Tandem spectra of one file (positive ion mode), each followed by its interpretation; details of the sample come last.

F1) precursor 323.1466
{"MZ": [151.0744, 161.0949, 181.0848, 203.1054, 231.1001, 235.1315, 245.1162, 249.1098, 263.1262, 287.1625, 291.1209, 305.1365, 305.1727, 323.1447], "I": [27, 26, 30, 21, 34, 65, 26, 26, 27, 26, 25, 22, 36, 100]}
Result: Precursor loses H2O to 305.1365, CH4O to 291.1209, C2H4O2 to 263.1262, C6H10O5 to 161.0949. By mass alone: 151.0744 C9H11O2+. Retention 6.7 min.

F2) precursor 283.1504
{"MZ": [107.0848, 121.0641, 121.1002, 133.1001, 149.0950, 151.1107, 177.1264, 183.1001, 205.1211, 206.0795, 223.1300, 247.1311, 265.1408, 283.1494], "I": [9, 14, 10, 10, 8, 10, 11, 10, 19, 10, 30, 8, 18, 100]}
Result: Precursor loses H2O to 265.1408, C2H4O2 to 223.1300. By mass alone: 133.1001 C10H13+, 121.1002 C9H13+, 107.0848 C8H11+. Retention 6.6 min.

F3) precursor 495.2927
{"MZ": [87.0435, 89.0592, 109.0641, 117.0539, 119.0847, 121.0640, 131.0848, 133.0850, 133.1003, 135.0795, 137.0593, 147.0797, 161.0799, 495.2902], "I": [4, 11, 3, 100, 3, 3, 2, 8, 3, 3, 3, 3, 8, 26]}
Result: Best ion formula, uncertain: C28H39N4O4+. The call may need more than this one scan. Confidence 0.61. Retention 6.4 min.
Annotated peaks: 117.0539: C5H9O3+; 161.0799: C7H13O4+; 495.2902: precursor

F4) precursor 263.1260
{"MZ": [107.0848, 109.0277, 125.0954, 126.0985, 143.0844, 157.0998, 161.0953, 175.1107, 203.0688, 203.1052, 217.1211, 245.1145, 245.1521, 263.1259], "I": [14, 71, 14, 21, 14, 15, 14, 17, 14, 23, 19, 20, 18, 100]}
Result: Likely formula C15H18O4 ([M+H]+, ion C15H19O4+). Confidence 0.84. Retention 6.4 min.
Annotated peaks: 107.0848: C8H11+ (loss of C7H8O4); 109.0277: C6H5O2+ (loss of C9H14O2); 125.0954: C8H13O+ (loss of C7H6O3); 143.0844: C11H11+ (loss of C4H8O4); 157.0998: C12H13+ (loss of C3H6O4); 161.0953: C11H13O+ (loss of C4H6O3); 175.1107: C12H15O+ (loss of C3H4O3); 203.0688: C12H11O3+ (loss of C3H8O); 203.1052: C13H15O2+ (loss of C2H4O2); 217.1211: C14H17O2+ (loss of CH2O2); 263.1259: precursor

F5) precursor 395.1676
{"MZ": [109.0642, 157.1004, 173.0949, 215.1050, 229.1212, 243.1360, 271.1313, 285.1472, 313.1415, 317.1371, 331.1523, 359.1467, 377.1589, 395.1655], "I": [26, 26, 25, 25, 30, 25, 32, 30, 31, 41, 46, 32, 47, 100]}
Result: Likely formula C20H26O8 ([M+H]+, ion C20H27O8+). Confidence 0.83. Retention 5.6 min.
Annotated peaks: 109.0642: C7H9O+; 157.1004: C12H13+; 173.0949: C12H13O+; 215.1050: C14H15O2+ (loss of C6H12O6); 229.1212: C15H17O2+ (loss of C5H10O6); 243.1360: C16H19O2+ (loss of C4H8O6); 271.1313: C17H19O3+ (loss of C3H8O5); 285.1472: C18H21O3+ (loss of C2H6O5); 313.1415: C19H21O4+ (loss of CH6O4); 317.1371: C18H21O5+ (loss of C2H6O3); 331.1523: C19H23O5+ (loss of CH2O2 + H2O); 359.1467: C20H23O6+ (loss of 2 H2O); 395.1655: precursor

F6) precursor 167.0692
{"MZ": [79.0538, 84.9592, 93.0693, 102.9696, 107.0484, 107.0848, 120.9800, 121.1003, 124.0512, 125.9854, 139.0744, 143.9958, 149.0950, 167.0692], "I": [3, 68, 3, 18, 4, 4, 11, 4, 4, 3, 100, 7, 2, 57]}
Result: Best ion formula, uncertain: C9H11O3+. Confidence 0.59. Retention 5.8 min.
Structure candidates for C9H10O3 [M+H]+, most likely first: 47% 3,5-Dimethoxybenzaldehyde, COc1cc(C=O)cc(OC)c1; 53% not listed
Annotated peaks: 139.0744: C8H11O2+ (loss of CO); 167.0692: precursor

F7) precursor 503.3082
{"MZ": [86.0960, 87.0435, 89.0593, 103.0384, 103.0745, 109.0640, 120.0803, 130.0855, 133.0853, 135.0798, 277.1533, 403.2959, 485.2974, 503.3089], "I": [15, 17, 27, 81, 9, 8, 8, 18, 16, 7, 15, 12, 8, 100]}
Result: Best ion formula, uncertain: C28H43N2O6+. Confidence 0.90. Retention 5.5 min.
Annotated peaks: 86.0960: C5H12N+; 87.0435: C4H7O2+; 103.0384: C4H7O3+; 103.0745: C5H11O2+; 109.0640: C7H9O+; 120.0803: C8H10N+; 130.0855: C6H12NO2+; 135.0798: C9H11O+; 277.1533: C15H21N2O3+; 485.2974: C28H41N2O5+ (loss of H2O); 503.3089: precursor

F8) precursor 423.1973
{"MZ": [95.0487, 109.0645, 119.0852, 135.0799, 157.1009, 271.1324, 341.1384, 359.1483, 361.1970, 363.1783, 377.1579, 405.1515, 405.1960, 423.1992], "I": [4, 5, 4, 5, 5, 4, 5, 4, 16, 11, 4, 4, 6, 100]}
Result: By mass alone: 135.0799 C9H11O+, 119.0852 C9H11+, 109.0645 C7H9O+, 95.0487 C6H7O+. Retention 5.7 min.

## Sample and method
Source given for the study: environmental samples
Instrument: Q Exactive
Study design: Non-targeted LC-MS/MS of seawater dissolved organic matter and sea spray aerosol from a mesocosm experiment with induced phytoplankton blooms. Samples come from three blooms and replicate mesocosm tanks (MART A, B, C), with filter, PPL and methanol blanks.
Sample metadata: material: seawater dissolved organic matter; extract: PPL solid-phase extraction; bloom: 3; setting: BEAST 2018 mesocosm experiment
Dataset: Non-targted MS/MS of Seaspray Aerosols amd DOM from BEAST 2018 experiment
Tags: DOM, Seaspray, Aerosol
